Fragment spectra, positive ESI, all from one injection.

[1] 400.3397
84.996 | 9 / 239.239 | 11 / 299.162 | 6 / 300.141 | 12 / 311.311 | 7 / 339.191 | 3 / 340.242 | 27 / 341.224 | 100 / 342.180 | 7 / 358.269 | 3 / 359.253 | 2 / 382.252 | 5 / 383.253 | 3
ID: Ion formula C23H46NO4+; adduct and structure open. This scan alone may not settle the call. Some main peaks are unassigned, so the spectrum may be mixed. Retention 1429 s.

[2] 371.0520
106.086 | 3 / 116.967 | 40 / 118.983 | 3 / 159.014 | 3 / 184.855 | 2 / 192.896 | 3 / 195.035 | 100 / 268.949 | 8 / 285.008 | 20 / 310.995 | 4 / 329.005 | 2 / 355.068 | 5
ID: Likely metal adduct ion. (p = 0.78). Retention 1289 s.

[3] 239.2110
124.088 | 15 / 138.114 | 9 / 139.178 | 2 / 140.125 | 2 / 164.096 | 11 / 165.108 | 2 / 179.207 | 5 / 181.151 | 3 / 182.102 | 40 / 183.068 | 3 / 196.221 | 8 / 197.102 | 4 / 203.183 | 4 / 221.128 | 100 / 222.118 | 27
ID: Ion formula C14H27N2O+; adduct and structure open. This scan alone may not settle the call. Some main peaks are unassigned, so the spectrum may be mixed. Retention 1456 s.

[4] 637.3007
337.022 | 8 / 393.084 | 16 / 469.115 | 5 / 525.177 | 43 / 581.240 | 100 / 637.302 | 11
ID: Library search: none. Formula candidates: C29H49O15+ (score 0.86, explains 96%). If right, neutral C29H48O15, [M+H]+. Under C29H49O15+: assigned ions: 581.240 C25H41O15+, 525.177 C21H33O15+, 469.115 C17H25O15+, 393.084 C11H21O15+, 337.022 C7H13O15+. Mass differences fit C4H8 to 581.240. Retention 1332 s.

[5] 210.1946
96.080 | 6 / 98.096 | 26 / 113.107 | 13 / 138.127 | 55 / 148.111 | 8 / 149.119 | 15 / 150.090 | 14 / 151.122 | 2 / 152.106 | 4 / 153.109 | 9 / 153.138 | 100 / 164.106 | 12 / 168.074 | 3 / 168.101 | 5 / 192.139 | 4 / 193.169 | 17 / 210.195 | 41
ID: Ion C12H24N3+, likely [M+H]+ of C12H23N3; structure open. (p = 0.84). Retention 1484 s.
Peaks: 96.080 = C6H10N+; 98.096 = C6H12N+; 113.107 = C6H13N2+ (C6H11N lost); 138.127 = C9H16N+ (C3H8N2 lost); 149.119 = C10H15N+•; 153.138 = C9H17N2+ (C3H7N lost); 193.169 = C12H21N2+ (NH3 lost); 210.195 = precursor

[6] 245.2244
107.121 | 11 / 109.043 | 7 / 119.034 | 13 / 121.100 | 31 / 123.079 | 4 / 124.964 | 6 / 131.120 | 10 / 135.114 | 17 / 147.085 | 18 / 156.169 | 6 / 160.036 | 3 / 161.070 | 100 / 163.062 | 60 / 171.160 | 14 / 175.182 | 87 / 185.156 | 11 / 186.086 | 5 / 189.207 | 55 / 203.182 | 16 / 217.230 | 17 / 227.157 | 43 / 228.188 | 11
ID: Ion formula probably C18H29+. This ion alone may not settle the call. Some main peaks are unassigned, so the spectrum may be mixed. Retention 1316 s.

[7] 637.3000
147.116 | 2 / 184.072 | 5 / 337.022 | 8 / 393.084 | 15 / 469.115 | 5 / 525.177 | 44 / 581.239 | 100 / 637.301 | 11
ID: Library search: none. Formula candidates: C29H49O15+ (score 0.66, explains 96%). If right, neutral C29H48O15, [M+H]+. Under C29H49O15+: assigned ions: 581.239 C25H41O15+, 525.177 C21H33O15+, 469.115 C17H25O15+, 393.084 C11H21O15+, 337.022 C7H13O15+. Mass differences fit C4H8 to 581.239. Retention 1485 s.

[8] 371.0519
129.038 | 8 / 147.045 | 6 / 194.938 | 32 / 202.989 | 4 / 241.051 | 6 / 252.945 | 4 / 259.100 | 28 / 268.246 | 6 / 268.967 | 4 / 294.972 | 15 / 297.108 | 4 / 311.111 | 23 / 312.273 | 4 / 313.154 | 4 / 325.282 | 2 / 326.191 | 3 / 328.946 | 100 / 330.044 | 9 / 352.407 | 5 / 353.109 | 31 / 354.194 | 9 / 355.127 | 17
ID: Likely metal adduct ion. This scan alone may not settle the call. (p = 0.73). Retention 1439 s.

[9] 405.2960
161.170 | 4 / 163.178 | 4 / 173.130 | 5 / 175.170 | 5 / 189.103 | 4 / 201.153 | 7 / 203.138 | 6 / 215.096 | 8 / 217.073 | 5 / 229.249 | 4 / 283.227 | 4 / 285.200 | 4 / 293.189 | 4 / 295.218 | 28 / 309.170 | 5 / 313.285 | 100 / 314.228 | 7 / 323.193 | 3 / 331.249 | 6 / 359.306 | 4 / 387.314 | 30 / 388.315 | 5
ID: Ion formula C25H41O4+; adduct and structure open. This scan alone may not settle the call. Some main peaks are unassigned, so the spectrum may be mixed. Retention 1358 s.

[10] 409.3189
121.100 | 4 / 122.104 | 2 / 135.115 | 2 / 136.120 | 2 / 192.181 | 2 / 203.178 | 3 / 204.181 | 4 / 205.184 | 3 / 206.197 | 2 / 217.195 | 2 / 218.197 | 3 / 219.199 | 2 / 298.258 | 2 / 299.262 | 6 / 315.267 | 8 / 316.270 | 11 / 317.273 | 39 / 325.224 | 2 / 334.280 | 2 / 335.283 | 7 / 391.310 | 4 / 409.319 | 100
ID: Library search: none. Formula: undetermined. Mass differences fit H2O to 391.310. Small ions: 135.115 C10H15+, 121.100 C9H13+. Retention 1473 s.

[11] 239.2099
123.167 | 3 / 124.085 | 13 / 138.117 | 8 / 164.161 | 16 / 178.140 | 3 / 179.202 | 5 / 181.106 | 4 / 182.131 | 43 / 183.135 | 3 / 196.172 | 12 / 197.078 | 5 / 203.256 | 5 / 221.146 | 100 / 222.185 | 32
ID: Ion formula C14H27N2O+; adduct and structure open. This scan alone may not settle the call. Some main peaks are unassigned, so the spectrum may be mixed. Retention 1381 s.

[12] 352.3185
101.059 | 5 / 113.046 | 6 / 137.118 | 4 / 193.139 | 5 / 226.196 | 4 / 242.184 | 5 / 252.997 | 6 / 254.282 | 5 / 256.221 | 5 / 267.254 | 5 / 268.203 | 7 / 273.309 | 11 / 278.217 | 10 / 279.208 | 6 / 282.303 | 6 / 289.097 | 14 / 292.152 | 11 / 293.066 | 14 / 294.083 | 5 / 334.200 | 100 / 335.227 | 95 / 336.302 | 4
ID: Ion formula C22H42NO2+; adduct and structure open. This scan alone may not settle the call. Some main peaks are unassigned, so the spectrum may be mixed. Retention 1476 s.

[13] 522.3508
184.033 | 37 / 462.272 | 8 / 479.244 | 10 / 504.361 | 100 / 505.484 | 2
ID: Ion formula C26H53NO7P+; adduct and structure open. This scan alone may not settle the call. Some main peaks are unassigned, so the spectrum may be mixed. Retention 1279 s.

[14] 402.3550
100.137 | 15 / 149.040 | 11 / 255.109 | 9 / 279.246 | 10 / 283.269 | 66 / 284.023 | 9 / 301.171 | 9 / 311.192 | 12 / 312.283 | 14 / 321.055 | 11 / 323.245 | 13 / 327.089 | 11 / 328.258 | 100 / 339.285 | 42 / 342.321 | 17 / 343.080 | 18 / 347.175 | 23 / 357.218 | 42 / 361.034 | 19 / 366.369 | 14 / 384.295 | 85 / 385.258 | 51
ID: Ion formula probably C23H48NO4+. Some main peaks are unassigned, so the spectrum may be mixed. Retention 1484 s.

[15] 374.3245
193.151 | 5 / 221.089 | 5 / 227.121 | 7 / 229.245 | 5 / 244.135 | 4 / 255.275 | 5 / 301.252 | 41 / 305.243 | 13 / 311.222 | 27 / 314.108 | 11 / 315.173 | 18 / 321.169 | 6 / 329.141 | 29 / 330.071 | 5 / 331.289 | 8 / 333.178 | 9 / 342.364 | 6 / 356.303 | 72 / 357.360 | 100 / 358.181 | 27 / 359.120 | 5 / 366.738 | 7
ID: Ion formula probably C21H44NO4+. This scan alone may not settle the call. Some main peaks are unassigned, so the spectrum may be mixed. Retention 1469 s.

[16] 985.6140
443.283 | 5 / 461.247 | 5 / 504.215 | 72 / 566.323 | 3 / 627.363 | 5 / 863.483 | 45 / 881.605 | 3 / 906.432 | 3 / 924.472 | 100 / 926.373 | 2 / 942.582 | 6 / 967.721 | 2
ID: Ion formula probably C46H96N2NaO14P2+. This ion alone may not settle the call. Some main peaks are unassigned, so the spectrum may be mixed. Retention 1434 s.

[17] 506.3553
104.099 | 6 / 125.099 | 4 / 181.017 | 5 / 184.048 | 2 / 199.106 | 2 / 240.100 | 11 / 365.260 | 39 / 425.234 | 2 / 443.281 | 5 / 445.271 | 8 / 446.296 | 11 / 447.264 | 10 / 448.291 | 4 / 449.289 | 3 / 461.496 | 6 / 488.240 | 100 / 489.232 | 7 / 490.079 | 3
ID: Ion formula C26H53NO6P+; adduct and structure open. This scan alone may not settle the call. Some main peaks are unassigned, so the spectrum may be mixed. Retention 1296 s.

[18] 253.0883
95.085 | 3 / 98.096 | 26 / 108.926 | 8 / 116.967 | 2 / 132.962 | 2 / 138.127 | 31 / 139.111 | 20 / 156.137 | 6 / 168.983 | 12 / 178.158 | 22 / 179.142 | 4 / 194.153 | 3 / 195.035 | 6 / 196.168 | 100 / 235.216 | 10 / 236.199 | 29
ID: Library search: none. Formula: undetermined. Small ions: 139.111 C9H15O+. Retention 1454 s.

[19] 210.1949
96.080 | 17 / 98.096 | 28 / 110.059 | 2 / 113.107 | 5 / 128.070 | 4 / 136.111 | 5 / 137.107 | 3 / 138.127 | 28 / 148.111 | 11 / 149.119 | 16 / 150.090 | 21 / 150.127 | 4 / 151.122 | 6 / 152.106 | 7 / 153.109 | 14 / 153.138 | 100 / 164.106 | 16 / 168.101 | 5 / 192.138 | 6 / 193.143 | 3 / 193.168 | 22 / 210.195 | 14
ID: Ion C12H24N3+, likely [M+H]+ of C12H23N3; structure open. (p = 0.83). Retention 1354 s.
Peaks: 96.080 = C6H10N+; 98.096 = C6H12N+; 113.107 = C6H13N2+ (C6H11N lost); 136.111 = C9H14N+ (C3H10N2 lost); 138.127 = C9H16N+ (C3H8N2 lost); 149.119 = C10H15N+•; 150.127 = C10H16N+ (C2H8N2 lost); 151.122 = C9H15N2+ (C3H9N lost); 153.138 = C9H17N2+ (C3H7N lost); 193.168 = C12H21N2+ (NH3 lost); 210.195 = precursor

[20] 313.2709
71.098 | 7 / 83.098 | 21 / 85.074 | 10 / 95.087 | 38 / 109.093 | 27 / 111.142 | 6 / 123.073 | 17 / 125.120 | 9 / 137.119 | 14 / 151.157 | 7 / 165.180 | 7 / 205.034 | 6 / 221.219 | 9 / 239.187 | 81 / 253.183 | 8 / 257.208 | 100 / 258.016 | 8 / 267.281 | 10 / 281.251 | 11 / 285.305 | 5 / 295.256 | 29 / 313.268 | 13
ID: Ion formula probably C19H37O3+. Some main peaks are unassigned, so the spectrum may be mixed. Retention 1418 s.

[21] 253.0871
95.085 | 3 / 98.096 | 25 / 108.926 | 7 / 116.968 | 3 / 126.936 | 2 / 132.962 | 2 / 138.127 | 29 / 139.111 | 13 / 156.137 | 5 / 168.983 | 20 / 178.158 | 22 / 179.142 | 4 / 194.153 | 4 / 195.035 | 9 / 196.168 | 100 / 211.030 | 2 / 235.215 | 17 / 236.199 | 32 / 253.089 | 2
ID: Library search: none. Formula: undetermined. Small ions: 139.111 C9H15O+. Retention 1307 s.

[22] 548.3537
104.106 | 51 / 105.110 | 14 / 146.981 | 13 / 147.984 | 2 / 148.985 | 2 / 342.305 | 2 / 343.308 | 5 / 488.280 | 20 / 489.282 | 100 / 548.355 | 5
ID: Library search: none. Formula: undetermined. Mass differences fit C3H9N to 489.282. Small ions: 104.106 C5H14NO+. Retention 1417 s.

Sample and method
Source: Mus musculus
This injection: method: LC-MS/MS lipidomics, HSS T3 column, Velos Orbitrap, positive mode; material: lung; strain: C57BL/6J
Title: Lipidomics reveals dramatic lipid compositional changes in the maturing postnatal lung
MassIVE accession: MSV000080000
